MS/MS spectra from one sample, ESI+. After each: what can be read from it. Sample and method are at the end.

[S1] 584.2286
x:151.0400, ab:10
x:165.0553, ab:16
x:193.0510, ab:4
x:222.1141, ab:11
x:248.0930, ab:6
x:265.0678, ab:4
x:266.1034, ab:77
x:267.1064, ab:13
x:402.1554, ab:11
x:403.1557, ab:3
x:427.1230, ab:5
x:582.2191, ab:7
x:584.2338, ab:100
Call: Formula candidates: C26H38N3O10S+ (score 0.09, explains 95%). Observed at 2.8 min.

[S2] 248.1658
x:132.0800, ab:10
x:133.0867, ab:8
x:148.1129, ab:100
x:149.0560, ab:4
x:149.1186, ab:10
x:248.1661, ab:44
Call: Formula candidates: C15H22NO2+ (score 0.26, explains 44%). Low-mass fragments fit 148.1129 C10H14N+. Observed at 3.3 min.

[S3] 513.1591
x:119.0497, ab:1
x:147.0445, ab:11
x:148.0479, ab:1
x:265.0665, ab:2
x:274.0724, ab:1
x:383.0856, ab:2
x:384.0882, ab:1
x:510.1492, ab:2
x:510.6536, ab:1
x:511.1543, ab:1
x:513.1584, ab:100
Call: Tentative composition C21H30NaO13+. Another ion of the same compound would help confirm this. Observed at 2.8 min.
Peak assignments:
- 383.0856 = C13H19O13+ (loss of C8H11Na)
- 147.0445 = C9H7O2+
- 119.0497 = C8H7O+

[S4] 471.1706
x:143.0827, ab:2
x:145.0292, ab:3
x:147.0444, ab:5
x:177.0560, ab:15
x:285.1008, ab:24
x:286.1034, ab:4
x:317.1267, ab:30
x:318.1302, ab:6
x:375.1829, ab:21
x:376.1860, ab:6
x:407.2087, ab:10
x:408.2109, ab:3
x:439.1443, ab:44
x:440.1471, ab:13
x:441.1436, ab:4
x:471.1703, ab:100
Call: Formula candidates: C23H27N4O5S+ (score 0.10, explains 82%). Observed at 3.6 min.

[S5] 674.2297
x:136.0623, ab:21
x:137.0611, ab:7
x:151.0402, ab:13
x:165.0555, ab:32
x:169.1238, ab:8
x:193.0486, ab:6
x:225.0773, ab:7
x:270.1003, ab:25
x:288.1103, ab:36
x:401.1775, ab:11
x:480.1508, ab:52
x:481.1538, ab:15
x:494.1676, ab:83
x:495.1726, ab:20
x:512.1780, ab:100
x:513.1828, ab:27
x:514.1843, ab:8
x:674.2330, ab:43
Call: Losses from the precursor: C6H10O5 to 512.1780, C6H12O6 to 494.1676. Low-mass fragments fit 169.1238 C10H17O2+, 137.0611 C8H9O2+. Observed at 3.4 min.

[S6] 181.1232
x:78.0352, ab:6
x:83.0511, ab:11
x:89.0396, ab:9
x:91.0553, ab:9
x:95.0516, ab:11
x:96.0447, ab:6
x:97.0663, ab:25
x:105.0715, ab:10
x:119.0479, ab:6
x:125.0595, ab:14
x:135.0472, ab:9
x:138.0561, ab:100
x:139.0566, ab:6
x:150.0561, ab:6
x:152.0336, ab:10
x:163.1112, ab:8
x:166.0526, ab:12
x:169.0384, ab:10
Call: Tentative composition C11H17O2+. Much of the strong signal is not assigned to this ion. Observed at 3.4 min.

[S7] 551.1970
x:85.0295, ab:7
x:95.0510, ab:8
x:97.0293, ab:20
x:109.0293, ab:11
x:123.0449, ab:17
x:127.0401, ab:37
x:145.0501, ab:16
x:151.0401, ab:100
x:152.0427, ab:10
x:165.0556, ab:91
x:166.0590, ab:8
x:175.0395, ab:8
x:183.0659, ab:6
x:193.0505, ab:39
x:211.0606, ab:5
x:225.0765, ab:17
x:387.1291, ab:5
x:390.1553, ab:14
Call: Ion C23H35O15+, likely [M+H]+ of C23H34O15; structure open. Observed at 3.1 min.
Peak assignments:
- 390.1553 = C17H26O10+•
- 387.1291 = C17H23O10+ (loss of C6H12O5)
- 225.0765 = C11H13O5+
- 211.0606 = C10H11O5+
- 193.0505 = C10H9O4+
- 183.0659 = C9H11O4+
- 175.0395 = C10H7O3+
- 165.0556 = C9H9O3+
- 151.0401 = C8H7O3+
- 145.0501 = C6H9O4+
- 127.0401 = C6H7O3+
- 123.0449 = C7H7O2+
- 109.0293 = C6H5O2+
- 97.0293 = C5H5O2+
- 85.0295 = C4H5O2+
Possible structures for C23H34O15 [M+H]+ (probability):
- C=CC1C(OC2OC(CO)C(O)C(O)C2O)OC=C(C(=O)OC)C1CC1OC2C(O)C(O)C(O)C(O)C2O1 (0.08)
- C=CC1C(OC2OC(CO)C(O)C(O)C2O)OC=C(C(=O)OC)C1CC1OCC2OC(O)C(O)C(O)C2O1 (0.04)
- COC(=O)C1=COC(OC2OC(CO)C(O)C(O)C2O)C2C(COC3OC(C)C(O)C(O)C3O)=CC(O)C12 (0.04)
- not listed (0.84)

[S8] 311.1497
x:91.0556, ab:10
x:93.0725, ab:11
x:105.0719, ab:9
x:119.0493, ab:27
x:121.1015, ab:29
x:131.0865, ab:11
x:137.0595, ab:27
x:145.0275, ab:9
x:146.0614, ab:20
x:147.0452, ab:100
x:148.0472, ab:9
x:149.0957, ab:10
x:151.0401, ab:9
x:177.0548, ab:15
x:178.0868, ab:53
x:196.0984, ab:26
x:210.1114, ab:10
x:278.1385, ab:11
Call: Tentative composition C16H23O6+. Another ion of the same compound would help confirm this. Observed at 3.6 min.
Peak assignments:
- 151.0401 = C8H7O3+ (loss of C8H16O3)
- 147.0452 = C9H7O2+ (loss of C7H16O4)
- 131.0865 = C10H11+ (loss of C6H12O6)
- 121.1015 = C9H13+ (loss of C7H10O6)
- 119.0493 = C8H7O+ (loss of C8H16O5)
- 91.0556 = C7H7+

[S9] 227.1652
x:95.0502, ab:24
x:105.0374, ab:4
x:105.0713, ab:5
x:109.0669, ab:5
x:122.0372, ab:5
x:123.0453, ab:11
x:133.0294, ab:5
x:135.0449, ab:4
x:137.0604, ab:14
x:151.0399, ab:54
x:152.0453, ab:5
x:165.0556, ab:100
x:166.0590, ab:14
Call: Tentative composition C13H23O3+. Much of the strong signal is not assigned to this ion. Observed at 3.4 min.

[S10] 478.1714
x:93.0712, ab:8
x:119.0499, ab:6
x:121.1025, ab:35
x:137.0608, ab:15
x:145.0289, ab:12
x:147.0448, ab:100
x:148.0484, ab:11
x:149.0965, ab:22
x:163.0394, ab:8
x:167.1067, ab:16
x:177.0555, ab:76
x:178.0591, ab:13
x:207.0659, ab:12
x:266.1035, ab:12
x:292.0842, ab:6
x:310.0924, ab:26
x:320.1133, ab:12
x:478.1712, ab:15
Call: Ion C23H28NO10+, likely [M+H]+ of C23H27NO10; structure open. A better scan would help confirm this. Observed at 3.6 min.
Peak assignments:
- 478.1712 = C23H28NO10+ (precursor)
- 320.1133 = C16H18NO6+ (loss of C7H10O4)
- 292.0842 = C14H14NO6+ (loss of C9H14O4)
- 266.1035 = C13H16NO5+
- 207.0659 = C11H11O4+
- 177.0555 = C10H9O3+
- 163.0394 = C9H7O3+
- 149.0965 = C10H13O+
- 147.0448 = C9H7O2+
- 145.0289 = C9H5O2+
- 137.0608 = C8H9O2+
- 121.1025 = C9H13+
- 119.0499 = C8H7O+
- 93.0712 = C7H9+
Possible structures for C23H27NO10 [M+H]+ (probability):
- O=C(C=Cc1ccc(O)c(O)c1)NCCc1ccc(OC2OC(CO)C(O)C(O)C2O)c(O)c1 (in silico) (0.08)
- O=C(C=Cc1ccc(O)c(OC2OC(CO)C(O)C(O)C2O)c1)NCCc1ccc(O)c(O)c1 (in silico) (0.05)
- not listed (0.87)

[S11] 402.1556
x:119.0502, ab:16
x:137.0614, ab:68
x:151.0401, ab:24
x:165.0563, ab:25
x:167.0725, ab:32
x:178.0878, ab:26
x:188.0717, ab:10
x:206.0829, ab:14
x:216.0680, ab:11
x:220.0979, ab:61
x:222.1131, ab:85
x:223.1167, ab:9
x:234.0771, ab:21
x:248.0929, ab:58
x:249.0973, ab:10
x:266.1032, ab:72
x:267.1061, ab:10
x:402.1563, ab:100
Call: Tentative composition C21H24NO7+. Observed at 3.4 min.
Peak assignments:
- 402.1563 = C21H24NO7+ (precursor)
- 266.1032 = C13H16NO5+ (loss of C8H8O2)
- 248.0929 = C13H14NO4+ (loss of C8H10O3)
- 234.0771 = C12H12NO4+ (loss of C9H12O3)
- 222.1131 = C12H16NO3+ (loss of C9H8O4)
- 220.0979 = C12H14NO3+ (loss of C9H10O4)
- 216.0680 = C12H10NO3+ (loss of C9H14O4)
- 206.0829 = C11H12NO3+ (loss of C10H12O4)
- 188.0717 = C11H10NO2+
- 178.0878 = C10H12NO2+
- 165.0563 = C9H9O3+
- 151.0401 = C8H7O3+
- 137.0614 = C8H9O2+
- 119.0502 = C8H7O+

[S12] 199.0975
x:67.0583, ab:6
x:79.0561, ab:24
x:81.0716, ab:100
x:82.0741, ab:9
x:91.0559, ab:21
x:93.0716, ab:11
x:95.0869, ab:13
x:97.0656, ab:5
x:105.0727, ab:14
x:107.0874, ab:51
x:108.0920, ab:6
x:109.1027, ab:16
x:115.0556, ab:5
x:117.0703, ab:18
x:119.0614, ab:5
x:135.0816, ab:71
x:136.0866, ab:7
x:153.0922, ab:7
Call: Losses from the precursor: CH2O2 + H2O to 135.0816. Low-mass fragments fit 135.0816 C9H11O+, 119.0614 C7H7N2+, 109.1027 C8H13+, 95.0869 C7H11+. Observed at 3.2 min.

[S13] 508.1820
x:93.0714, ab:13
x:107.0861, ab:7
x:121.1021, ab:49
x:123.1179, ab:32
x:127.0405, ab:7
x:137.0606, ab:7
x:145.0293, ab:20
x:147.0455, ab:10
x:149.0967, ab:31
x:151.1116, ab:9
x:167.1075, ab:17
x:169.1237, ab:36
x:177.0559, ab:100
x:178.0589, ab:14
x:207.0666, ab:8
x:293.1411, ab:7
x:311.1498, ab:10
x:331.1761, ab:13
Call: Tentative composition C24H30NO11+. Observed at 3.5 min.
Peak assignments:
- 311.1498 = C16H23O6+ (loss of C8H7NO5)
- 293.1411 = C16H21O5+
- 207.0666 = C11H11O4+
- 177.0559 = C10H9O3+
- 169.1237 = C10H17O2+
- 167.1075 = C10H15O2+
- 149.0967 = C10H13O+
- 147.0455 = C9H7O2+
- 145.0293 = C9H5O2+
- 137.0606 = C8H9O2+
- 127.0405 = C6H7O3+
- 123.1179 = C9H15+
- 121.1021 = C9H13+
- 107.0861 = C8H11+
- 93.0714 = C7H9+
Possible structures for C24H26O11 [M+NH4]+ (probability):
- COc1cc(C=CC(=O)OCC2OC(Oc3ccc(C=O)cc3OC)C(O)C(O)C2O)ccc1O (0.15)
- not listed (0.85)

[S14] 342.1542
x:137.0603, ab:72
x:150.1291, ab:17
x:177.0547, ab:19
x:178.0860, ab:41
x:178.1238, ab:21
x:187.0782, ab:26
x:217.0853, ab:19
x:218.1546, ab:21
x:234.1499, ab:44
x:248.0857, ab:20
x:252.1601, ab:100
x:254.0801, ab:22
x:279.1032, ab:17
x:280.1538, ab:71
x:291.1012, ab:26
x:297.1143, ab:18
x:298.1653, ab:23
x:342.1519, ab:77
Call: Formula candidates: C16H24NO7+ (score 0.28, explains 57%). Losses from the precursor: CO2 to 298.1653. Low-mass fragments fit 150.1291 C10H16N+. Observed at 3.4 min.

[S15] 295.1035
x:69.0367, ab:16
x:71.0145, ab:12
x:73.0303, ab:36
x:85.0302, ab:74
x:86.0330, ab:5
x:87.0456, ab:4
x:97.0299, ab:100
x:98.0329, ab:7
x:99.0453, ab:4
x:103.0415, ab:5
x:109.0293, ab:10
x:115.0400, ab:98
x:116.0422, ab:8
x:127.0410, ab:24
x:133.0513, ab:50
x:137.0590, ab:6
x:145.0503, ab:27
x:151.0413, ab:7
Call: Losses from the precursor: C6H10O5 to 133.0513, C6H12O6 to 115.0400. Low-mass fragments fit 115.0400 C5H7O3+. Observed at 3.5 min.

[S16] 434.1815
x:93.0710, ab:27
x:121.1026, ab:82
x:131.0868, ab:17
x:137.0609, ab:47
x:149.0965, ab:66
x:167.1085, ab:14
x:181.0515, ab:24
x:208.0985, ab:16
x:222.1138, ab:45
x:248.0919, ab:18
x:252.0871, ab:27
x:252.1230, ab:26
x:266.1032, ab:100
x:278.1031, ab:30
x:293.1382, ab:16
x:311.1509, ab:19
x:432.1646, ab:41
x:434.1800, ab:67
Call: Formula candidates: C22H28NO8+ (score 0.83, explains 90%). If C22H28NO8+: peaks explained: 311.1509 C16H23O6+, 278.1031 C14H16NO5+, 266.1032 C13H16NO5+, 252.0871 C12H14NO5+, 222.1138 C12H16NO3+, 208.0985 C11H14NO3+, 181.0515 C9H9O4+, 167.1085 C10H15O2+, 149.0965 C10H13O+, 137.0609 C8H9O2+, 131.0868 C10H11+, 121.1026 C9H13+, 93.0710 C7H9+. Observed at 3.5 min.

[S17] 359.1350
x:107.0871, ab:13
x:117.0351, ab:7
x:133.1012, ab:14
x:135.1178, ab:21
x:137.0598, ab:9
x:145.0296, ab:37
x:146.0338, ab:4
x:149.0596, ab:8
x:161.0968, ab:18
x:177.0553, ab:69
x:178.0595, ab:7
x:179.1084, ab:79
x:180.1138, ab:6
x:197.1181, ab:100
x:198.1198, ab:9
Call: Tentative composition C16H23O9+. Observed at 3.2 min.
Peak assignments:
- 197.1181 = C11H17O3+ (loss of C5H6O6)
- 179.1084 = C11H15O2+ (loss of C5H8O7)
- 177.0553 = C10H9O3+ (loss of C6H14O6)
- 161.0968 = C11H13O+ (loss of C5H10O8)
- 145.0296 = C9H5O2+
- 137.0598 = C8H9O2+
- 135.1178 = C10H15+
- 133.1012 = C10H13+
- 117.0351 = C8H5O+
- 107.0871 = C8H11+
Possible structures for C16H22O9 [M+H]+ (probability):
- Sibirate, COc1cc(C=CC(=O)OCC(O)C(O)C(O)C(O)CO)ccc1O (0.40)
- not listed (0.60)

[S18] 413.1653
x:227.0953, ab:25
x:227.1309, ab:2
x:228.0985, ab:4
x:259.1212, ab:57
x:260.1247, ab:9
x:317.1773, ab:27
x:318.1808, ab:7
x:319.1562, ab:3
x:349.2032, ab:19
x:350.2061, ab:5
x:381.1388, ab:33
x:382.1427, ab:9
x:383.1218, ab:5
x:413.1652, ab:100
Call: Formula candidates: C21H25N4O3S+ (score 0.53, explains 81%). The first would be C21H24N4O3S as [M+H]+. If C21H25N4O3S+: fragments: 383.1218 C19H19N4O3S+, 381.1388 C20H21N4O2S+, 349.2032 C21H25N4O+, 319.1562 C19H19N4O+, 317.1773 C20H21N4+, 259.1212 C13H15N4O2+, 227.1309 C13H15N4+. Observed at 3.2 min.

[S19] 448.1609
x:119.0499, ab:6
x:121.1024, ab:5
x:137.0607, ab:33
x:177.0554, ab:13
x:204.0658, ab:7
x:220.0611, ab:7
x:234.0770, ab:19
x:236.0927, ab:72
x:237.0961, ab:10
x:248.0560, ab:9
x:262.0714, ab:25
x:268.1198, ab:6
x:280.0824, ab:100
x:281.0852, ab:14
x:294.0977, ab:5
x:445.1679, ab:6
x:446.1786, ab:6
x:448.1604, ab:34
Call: Formula candidates: C22H26NO9+ (score 0.84, explains 83%). If C22H26NO9+: fragments: 294.0977 C14H16NO6+, 280.0824 C13H14NO6+, 268.1198 C13H18NO5+, 262.0714 C13H12NO5+, 248.0560 C12H10NO5+, 236.0927 C12H14NO4+, 234.0770 C12H12NO4+, 220.0611 C11H10NO4+, 204.0658 C11H10NO3+, 177.0554 C10H9O3+, 137.0607 C8H9O2+, 121.1024 C9H13+, 119.0499 C8H7O+. Observed at 3.6 min.

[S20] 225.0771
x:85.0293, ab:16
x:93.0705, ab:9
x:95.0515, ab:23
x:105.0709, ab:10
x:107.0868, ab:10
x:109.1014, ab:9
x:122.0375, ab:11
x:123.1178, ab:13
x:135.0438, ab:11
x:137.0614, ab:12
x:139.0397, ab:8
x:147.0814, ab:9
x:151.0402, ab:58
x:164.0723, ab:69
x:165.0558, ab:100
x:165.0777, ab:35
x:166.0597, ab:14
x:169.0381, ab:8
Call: Tentative composition C11H13O5+. Observed at 3.4 min.
Peak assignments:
- 165.0558 = C9H9O3+ (loss of C2H4O2)
- 151.0402 = C8H7O3+ (loss of C3H6O2)
- 147.0814 = C10H11O+ (loss of CH2O4)
- 139.0397 = C7H7O3+ (loss of C4H6O2)
- 137.0614 = C8H9O2+ (loss of C3H4O3)
- 122.0375 = C7H6O2+•
- 109.1014 = C8H13+ (loss of C3O5)
- 107.0868 = C8H11+ (loss of C3H2O5)
- 105.0709 = C8H9+ (loss of C3H4O5)
- 93.0705 = C7H9+ (loss of C4H4O5)
- 85.0293 = C4H5O2+ (loss of C7H8O3)

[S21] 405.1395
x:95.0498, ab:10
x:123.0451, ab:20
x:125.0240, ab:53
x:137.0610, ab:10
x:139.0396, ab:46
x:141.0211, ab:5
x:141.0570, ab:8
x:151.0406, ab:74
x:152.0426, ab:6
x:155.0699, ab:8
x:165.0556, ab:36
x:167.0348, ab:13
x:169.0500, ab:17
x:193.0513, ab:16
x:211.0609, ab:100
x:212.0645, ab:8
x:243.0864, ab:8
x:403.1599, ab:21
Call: [M+H]+ of C17H24O11; a weak lead is Kingiside, COC(=O)C1=COC(OC2OC(CO)C(O)C(O)C2O)C2C(C)OC(=O)CC12 or something close to it. Class: Organooxygen compounds. Observed at 2.7 min.
Peak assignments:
- 211.0609 = C10H11O5+ (loss of C7H14O6)
- 193.0513 = C10H9O4+
- 169.0500 = C8H9O4+
- 167.0348 = C8H7O4+
- 165.0556 = C9H9O3+
- 151.0406 = C8H7O3+
- 139.0396 = C7H7O3+
- 137.0610 = C8H9O2+
- 125.0240 = C6H5O3+
- 123.0451 = C7H7O2+
- 95.0498 = C6H7O+
Possible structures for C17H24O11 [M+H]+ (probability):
- Kingiside, COC(=O)C1=COC(OC2OC(CO)C(O)C(O)C2O)C2C(C)OC(=O)CC12 (0.69)
- COC(=O)C1=COC(OC2OC(CO)C(O)C(O)C2O)C(C2CO2)C1CC=O (0.06)
- not listed (0.25)

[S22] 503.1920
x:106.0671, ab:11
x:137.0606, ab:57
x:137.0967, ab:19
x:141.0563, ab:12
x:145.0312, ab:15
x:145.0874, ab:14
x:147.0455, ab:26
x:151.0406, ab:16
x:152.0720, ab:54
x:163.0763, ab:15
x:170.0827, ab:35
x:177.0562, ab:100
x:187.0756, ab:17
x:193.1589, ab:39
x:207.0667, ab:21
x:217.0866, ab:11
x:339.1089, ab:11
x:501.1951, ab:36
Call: Tentative composition C26H31O10+. Observed at 3.4 min.
Peak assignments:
- 339.1089 = C16H19O8+ (loss of C10H12O2)
- 217.0866 = C13H13O3+
- 207.0667 = C11H11O4+
- 193.1589 = C13H21O+
- 187.0756 = C12H11O2+
- 177.0562 = C10H9O3+
- 163.0763 = C10H11O2+
- 151.0406 = C8H7O3+
- 147.0455 = C9H7O2+
- 145.0874 = C7H13O3+
- 141.0563 = C7H9O3+
- 137.0967 = C9H13O+
- 137.0606 = C8H9O2+

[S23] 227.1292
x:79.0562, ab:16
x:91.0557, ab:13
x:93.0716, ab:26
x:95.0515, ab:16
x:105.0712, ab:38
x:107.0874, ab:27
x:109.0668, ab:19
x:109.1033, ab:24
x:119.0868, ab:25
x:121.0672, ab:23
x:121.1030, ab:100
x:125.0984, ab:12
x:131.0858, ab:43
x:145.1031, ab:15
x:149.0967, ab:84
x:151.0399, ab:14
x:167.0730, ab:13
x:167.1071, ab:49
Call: Composition C12H19O4+; not identified further. Class: Fatty Acyls. A better scan would help confirm this. Observed at 3.3 min.
Peak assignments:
- 167.1071 = C10H15O2+ (loss of C2H4O2)
- 149.0967 = C10H13O+ (loss of C2H6O3)
- 145.1031 = C11H13+ (loss of CH6O4)
- 131.0858 = C10H11+ (loss of C2H8O4)
- 119.0868 = C9H11+ (loss of C3H8O4)
- 105.0712 = C8H9+ (loss of C4H10O4)
- 91.0557 = C7H7+ (loss of C5H12O4)

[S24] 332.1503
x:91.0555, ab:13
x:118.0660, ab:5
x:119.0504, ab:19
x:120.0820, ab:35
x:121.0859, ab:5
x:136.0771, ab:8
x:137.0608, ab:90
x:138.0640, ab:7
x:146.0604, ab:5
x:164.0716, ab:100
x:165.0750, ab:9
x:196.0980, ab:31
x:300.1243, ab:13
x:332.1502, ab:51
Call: Ion C18H22NO5+, likely [M+H]+ of C18H21NO5; structure open. Observed at 3.5 min.
Peak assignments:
- 332.1502 = C18H22NO5+ (precursor)
- 300.1243 = C17H18NO4+ (loss of CH4O)
- 196.0980 = C10H14NO3+ (loss of C8H8O2)
- 164.0716 = C9H10NO2+ (loss of C9H12O3)
- 146.0604 = C9H8NO+ (loss of C9H14O4)
- 137.0608 = C8H9O2+ (loss of C10H13NO3)
- 136.0771 = C8H10NO+ (loss of C10H12O4)
- 120.0820 = C8H10N+
- 119.0504 = C8H7O+
- 118.0660 = C8H8N+
- 91.0555 = C7H7+

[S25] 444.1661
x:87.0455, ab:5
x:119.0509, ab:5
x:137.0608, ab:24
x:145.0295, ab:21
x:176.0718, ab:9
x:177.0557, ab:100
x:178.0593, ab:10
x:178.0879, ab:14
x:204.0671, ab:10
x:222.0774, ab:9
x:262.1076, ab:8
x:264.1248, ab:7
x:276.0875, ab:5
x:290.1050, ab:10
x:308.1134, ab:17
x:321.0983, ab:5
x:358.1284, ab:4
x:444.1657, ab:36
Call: Ion C23H26NO8+, likely [M+H]+ of C23H25NO8; structure open. Observed at 3.6 min.
Peak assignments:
- 444.1657 = C23H26NO8+ (precursor)
- 321.0983 = C16H17O7+ (loss of C7H9NO)
- 308.1134 = C15H18NO6+ (loss of C8H8O2)
- 290.1050 = C15H16NO5+ (loss of C8H10O3)
- 276.0875 = C14H14NO5+ (loss of C9H12O3)
- 264.1248 = C14H18NO4+ (loss of C9H8O4)
- 222.0774 = C11H12NO4+
- 204.0671 = C11H10NO3+
- 178.0879 = C10H12NO2+
- 177.0557 = C10H9O3+
- 176.0718 = C10H10NO2+
- 145.0295 = C9H5O2+
- 137.0608 = C8H9O2+
- 119.0509 = C8H7O+
- 87.0455 = C4H7O2+

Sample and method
Source given for the study: food metagenome
Acquired on: maXis
Study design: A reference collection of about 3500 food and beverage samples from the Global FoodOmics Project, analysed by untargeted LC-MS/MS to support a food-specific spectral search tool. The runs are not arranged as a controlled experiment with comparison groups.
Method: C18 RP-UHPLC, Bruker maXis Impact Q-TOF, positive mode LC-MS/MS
Material: food and beverage
Extract: ethanol
Study: Global Foodomics dataset 3500
MassIVE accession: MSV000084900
